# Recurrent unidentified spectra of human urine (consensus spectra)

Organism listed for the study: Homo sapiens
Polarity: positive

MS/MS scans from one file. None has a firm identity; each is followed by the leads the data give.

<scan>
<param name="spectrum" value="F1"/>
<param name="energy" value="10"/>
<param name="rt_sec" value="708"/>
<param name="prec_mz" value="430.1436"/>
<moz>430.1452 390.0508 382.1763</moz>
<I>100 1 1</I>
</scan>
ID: C21H24N3O5S+; most likely C21H23N3O5S as [M+H]+. No structure assigned. Likely class: Benzothiazepines. This scan alone may not settle the call. Estimated probability 0.90.
Assigned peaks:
  382.1763 C21H24N3O4+ loss of OS
  430.1452 precursor
Candidates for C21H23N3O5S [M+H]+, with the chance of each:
  O=C(O)COCCN1CCN(C2=Nc3ccc(O)cc3S(=O)c3ccccc32)CC1 (in silico): 16%
  other: 84%

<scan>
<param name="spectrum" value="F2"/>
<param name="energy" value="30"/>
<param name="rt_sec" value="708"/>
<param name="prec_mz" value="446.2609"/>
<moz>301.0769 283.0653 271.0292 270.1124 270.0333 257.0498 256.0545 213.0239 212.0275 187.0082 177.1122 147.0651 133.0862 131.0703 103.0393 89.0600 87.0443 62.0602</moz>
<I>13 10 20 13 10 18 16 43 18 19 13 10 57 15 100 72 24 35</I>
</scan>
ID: Tentative formulas, best first: C18H40NO11+ (score 0.08, explains 65%). By mass alone: 147.0651 C6H11O4+, 133.0862 C6H13O3+, 131.0703 C6H11O3+, 103.0393 C4H7O3+, 89.0600 C4H9O2+, 87.0443 C4H7O2+, 62.0602 C2H8NO+.

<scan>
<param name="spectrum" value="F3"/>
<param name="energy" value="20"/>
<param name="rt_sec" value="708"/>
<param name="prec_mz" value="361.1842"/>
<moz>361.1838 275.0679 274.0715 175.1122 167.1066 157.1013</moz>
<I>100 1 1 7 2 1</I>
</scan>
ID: Tentative formulas, best first: C15H30NaO8+ (score 0.09, explains 69%); C21H29O3S+ (score 0.08, explains 69%). By mass alone: 157.1013 C12H13+.

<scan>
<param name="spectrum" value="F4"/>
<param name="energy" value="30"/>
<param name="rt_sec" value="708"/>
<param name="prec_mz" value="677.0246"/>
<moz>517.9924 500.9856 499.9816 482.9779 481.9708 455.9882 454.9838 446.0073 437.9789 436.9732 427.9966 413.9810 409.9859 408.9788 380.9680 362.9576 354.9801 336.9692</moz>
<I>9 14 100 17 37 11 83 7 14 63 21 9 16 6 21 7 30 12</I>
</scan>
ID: Reads as inorganic or metal-containing ion. Estimated probability 0.80.

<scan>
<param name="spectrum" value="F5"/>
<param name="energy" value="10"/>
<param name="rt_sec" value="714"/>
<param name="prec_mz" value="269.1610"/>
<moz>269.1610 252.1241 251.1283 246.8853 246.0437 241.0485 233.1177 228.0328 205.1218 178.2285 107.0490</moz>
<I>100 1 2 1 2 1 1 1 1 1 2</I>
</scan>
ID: Composition C12H21N4O3+; not identified further. This scan alone may not settle the call.

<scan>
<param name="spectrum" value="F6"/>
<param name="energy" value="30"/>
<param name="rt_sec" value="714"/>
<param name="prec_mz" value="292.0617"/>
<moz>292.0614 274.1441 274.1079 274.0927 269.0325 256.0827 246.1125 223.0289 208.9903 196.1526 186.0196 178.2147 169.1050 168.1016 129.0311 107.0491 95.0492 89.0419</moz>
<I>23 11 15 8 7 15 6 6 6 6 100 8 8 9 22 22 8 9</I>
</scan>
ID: C12H15NNaO4S+; most likely C12H15NO4S as [M+Na]+. No structure assigned. Estimated probability 0.83.
Assigned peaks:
  89.0419 C4H9S+
  95.0492 C6H7O+
  107.0491 C7H7O+
  129.0311 C7H6NaO+
  168.1016 C9H14NO2+
  186.0196 C5H9NNaO3S+
  208.9903 C9H5O4S+ loss of C3H10NNa
  292.0614 precursor

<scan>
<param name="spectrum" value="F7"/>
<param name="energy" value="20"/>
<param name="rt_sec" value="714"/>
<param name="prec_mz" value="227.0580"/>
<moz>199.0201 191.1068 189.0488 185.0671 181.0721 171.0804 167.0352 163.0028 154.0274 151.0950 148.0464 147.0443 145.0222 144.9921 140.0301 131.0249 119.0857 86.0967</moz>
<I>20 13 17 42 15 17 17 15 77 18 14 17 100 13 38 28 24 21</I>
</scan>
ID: By mass alone: 119.0857 C9H11+.

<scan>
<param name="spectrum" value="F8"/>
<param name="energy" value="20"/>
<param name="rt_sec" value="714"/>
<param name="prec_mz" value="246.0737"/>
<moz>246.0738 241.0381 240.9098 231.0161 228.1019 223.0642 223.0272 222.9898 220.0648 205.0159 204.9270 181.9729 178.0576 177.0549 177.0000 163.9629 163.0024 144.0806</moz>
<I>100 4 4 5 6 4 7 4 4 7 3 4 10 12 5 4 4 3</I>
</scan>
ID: By mass alone: 144.0806 C10H10N+.
